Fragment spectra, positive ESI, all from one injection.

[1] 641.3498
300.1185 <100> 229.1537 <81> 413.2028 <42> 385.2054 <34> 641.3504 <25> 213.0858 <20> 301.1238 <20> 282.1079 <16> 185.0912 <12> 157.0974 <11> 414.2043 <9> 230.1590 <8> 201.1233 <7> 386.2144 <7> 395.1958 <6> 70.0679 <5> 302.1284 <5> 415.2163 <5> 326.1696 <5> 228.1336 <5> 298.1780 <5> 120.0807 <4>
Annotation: C29H49N6O10+; most likely C29H48N6O10 as [M+H]+. No structure assigned. Eluted at 193 s.

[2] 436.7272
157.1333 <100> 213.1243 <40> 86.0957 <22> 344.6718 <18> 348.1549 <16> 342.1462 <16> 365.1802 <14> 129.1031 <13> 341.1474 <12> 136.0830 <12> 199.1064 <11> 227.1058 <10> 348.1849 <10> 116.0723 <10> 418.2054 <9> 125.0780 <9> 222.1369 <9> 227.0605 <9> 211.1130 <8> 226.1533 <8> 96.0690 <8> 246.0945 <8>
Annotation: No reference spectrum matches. Formula: undetermined. Small ions: 157.1333 C8H17N2O+, 86.0957 C5H12N+. Possible markers: 86.0957 (leucine or isoleucine immonium). Eluted at 194 s.

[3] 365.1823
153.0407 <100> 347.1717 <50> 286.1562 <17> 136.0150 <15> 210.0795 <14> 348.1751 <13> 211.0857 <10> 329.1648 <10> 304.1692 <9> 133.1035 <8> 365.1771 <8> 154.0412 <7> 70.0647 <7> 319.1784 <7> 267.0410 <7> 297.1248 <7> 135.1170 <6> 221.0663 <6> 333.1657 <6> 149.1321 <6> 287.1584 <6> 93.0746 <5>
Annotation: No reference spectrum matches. Ranked ion formulas (unconfirmed): C22H25N2O3+ (72% of fragment height). Precursor loses H2O to 347.1717. Small ions: 149.1321 C11H17+, 135.1170 C10H15+, 70.0647 C4H8N+. Eluted at 228 s.

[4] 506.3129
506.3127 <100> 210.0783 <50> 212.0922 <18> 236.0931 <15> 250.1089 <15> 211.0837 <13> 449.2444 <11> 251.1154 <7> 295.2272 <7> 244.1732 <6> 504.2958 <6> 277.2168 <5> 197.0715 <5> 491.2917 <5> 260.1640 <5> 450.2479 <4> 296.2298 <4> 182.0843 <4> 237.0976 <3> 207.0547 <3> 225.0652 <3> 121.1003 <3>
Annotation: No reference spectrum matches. Ranked ion formulas (unconfirmed): C25H48NO7S+ (97% of fragment height). Small ions: 121.1003 C9H13+. Eluted at 332 s.

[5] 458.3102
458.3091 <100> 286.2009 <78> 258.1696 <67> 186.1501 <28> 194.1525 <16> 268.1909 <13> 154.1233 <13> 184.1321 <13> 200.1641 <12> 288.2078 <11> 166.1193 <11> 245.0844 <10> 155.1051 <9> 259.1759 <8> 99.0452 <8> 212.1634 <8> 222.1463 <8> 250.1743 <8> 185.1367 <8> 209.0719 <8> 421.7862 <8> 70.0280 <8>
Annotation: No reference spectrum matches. Formula: undetermined. Small ions: 70.0280 C3H4NO+. Eluted at 333 s.

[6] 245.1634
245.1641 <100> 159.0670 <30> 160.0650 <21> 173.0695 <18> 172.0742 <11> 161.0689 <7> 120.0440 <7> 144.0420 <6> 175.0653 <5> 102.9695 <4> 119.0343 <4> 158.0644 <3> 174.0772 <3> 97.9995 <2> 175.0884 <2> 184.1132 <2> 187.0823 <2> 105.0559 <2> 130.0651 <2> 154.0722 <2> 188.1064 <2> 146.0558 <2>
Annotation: Best ion formula, uncertain: C15H21N2O+. Eluted at 341 s.

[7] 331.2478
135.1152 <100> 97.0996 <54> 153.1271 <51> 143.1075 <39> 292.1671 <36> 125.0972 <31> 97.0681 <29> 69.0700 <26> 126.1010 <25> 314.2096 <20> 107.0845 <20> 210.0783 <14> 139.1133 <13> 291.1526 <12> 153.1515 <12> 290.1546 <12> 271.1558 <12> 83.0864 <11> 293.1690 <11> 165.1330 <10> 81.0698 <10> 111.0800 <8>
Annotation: Best ion formula, uncertain: C18H35O5+. This scan alone may not settle the call. Eluted at 368 s.

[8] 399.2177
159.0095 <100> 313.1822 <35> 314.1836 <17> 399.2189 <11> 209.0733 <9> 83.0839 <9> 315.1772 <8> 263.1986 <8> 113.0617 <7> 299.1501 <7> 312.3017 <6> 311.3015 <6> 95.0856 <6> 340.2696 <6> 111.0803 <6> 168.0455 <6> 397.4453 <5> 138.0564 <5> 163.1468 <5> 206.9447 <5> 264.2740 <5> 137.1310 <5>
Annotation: Best ion formula, uncertain: C24H31O5+. This scan alone may not settle the call. Some main peaks are unassigned, so the spectrum may be mixed. Eluted at 462 s.

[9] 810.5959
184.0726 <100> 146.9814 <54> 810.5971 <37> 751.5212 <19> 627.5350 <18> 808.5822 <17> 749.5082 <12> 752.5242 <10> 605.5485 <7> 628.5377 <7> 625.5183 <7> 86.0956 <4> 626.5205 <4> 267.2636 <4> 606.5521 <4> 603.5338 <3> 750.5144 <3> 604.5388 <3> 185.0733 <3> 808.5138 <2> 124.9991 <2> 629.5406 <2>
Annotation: C46H85NO8P+; most likely C46H84NO8P as [M+H]+. No structure assigned. Likely class: Glycerophospholipids. This scan alone may not settle the call. Eluted at 492 s.

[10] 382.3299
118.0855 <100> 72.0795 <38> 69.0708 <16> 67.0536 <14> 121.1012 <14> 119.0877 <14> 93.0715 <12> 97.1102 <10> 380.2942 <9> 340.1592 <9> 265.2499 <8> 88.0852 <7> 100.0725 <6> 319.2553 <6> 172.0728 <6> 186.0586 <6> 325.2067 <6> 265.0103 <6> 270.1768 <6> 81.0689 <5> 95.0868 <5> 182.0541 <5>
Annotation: C23H44NO3+; most likely C23H43NO3 as [M+H]+. No structure assigned. Likely class: Carboxylic acids and derivatives. Eluted at 529 s.

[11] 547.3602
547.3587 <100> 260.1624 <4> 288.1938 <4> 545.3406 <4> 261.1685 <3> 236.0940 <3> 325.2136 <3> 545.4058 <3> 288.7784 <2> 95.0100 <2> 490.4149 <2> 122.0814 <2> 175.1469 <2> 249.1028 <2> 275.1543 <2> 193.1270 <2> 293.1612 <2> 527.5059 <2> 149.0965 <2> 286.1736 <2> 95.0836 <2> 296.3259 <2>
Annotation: The ion is C30H52NaO7+. Another ion of the same compound would help confirm this. Eluted at 530 s.

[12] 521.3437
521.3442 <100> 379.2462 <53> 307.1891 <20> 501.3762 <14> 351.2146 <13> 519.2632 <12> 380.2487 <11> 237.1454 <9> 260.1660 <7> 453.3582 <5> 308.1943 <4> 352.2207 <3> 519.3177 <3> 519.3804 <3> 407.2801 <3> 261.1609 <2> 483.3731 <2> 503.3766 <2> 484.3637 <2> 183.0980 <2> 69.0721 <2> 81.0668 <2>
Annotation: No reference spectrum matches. Ranked ion formulas (unconfirmed): C28H50NaO7+ (63% of fragment height). Eluted at 542 s.

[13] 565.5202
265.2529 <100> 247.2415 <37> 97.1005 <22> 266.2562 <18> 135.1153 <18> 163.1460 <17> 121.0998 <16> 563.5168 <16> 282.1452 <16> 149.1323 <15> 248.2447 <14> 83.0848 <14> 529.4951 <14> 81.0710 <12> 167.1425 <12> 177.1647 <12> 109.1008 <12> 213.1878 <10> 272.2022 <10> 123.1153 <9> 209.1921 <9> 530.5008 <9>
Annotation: Best ion formula, uncertain: C36H69O4+. Likely class: Fatty Acyls. Eluted at 548 s.

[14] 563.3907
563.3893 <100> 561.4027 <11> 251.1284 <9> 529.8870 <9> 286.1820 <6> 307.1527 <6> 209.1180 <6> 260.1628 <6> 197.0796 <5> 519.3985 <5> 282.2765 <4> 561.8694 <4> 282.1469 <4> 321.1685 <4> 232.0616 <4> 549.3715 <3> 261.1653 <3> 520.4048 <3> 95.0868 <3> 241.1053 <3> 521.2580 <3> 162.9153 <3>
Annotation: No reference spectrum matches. Formula: undetermined. Precursor loses CO2 to 519.3985. Eluted at 582 s.

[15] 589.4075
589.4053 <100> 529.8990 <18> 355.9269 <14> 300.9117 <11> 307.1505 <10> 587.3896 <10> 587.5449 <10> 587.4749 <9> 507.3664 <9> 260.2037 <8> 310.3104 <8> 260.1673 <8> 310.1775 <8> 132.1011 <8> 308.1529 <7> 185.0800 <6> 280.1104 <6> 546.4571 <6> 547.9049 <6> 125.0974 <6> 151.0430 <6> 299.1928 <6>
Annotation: Best ion formula, uncertain: C35H57O7+. This scan alone may not settle the call. Eluted at 585 s.

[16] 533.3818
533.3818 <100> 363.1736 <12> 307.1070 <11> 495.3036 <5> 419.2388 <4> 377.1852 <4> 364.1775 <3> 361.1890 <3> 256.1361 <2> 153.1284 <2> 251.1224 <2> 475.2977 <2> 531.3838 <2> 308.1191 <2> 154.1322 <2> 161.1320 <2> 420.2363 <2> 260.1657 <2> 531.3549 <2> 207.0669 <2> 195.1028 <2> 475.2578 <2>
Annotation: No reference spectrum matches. Formula: undetermined. Small ions: 161.1320 C12H17+. Eluted at 590 s.

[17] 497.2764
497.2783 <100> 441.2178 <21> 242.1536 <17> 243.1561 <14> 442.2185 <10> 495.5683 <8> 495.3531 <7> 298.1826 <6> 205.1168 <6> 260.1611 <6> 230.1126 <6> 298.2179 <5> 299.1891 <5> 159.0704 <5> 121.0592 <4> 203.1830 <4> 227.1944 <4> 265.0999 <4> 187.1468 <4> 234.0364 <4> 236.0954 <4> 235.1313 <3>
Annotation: C24H41N4O5S+; most likely C24H40N4O5S as [M+H]+. No structure assigned. This scan alone may not settle the call. Eluted at 598 s.
Ranked candidates for C24H40N4O5S [M+H]+: 34% Cc1c(C)c(S(=O)(=O)NC(N)=NCCCC(N)C(=O)OC(C)(C)C)c(C)c2c1OC(C)(C)CC2 | 66% something else

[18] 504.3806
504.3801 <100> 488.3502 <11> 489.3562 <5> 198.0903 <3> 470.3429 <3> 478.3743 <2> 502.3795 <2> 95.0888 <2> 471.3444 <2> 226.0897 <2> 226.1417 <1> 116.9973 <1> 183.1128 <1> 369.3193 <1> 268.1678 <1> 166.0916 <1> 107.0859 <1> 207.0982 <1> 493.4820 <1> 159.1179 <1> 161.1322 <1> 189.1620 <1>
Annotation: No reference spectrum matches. Formula: undetermined. Small ions: 161.1322 C12H17+, 107.0859 C8H11+. Eluted at 601 s.

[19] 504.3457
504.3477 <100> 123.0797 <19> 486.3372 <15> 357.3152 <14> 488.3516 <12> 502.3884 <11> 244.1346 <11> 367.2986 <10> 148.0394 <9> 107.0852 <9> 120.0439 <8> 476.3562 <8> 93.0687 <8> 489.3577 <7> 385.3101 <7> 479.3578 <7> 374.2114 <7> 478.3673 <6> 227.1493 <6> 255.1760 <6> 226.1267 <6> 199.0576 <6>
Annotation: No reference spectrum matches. Formula: undetermined. Precursor loses H2O to 486.3372. Small ions: 107.0852 C8H11+. Eluted at 611 s.

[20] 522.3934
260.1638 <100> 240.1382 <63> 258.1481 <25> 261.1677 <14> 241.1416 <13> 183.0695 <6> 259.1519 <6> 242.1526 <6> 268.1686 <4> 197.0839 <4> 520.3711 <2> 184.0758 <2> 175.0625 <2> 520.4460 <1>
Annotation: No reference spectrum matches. Ranked ion formulas (unconfirmed): C27H57NO6P+ (92% of fragment height). Eluted at 625 s.

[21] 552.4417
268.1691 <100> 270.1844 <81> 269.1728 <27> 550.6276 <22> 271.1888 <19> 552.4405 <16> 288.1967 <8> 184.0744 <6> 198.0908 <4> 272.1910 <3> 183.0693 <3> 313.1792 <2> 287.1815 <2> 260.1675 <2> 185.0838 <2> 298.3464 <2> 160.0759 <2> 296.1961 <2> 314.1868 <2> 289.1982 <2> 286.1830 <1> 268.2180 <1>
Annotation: Best ion formula, uncertain: C36H58NO3+. Eluted at 657 s.

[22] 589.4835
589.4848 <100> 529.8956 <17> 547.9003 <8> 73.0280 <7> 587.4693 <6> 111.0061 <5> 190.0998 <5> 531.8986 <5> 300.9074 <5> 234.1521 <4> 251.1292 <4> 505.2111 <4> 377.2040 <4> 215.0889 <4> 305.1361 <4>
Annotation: Best ion formula, uncertain: C37H65O5+. This scan alone may not settle the call. Eluted at 718 s.

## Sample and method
Organism: Pseudomonas aeruginosa
MS platform: impact
Medium: ASMDM artificial sputum medium
Porcine gastric mucin % w/v: 1
Time: 72 h
Setting: static 24-well plate, 37 C
Strain: PAO1
Data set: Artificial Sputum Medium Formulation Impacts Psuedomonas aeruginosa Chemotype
Keywords: artificial sputum medium, ASM, Biofilm
MassIVE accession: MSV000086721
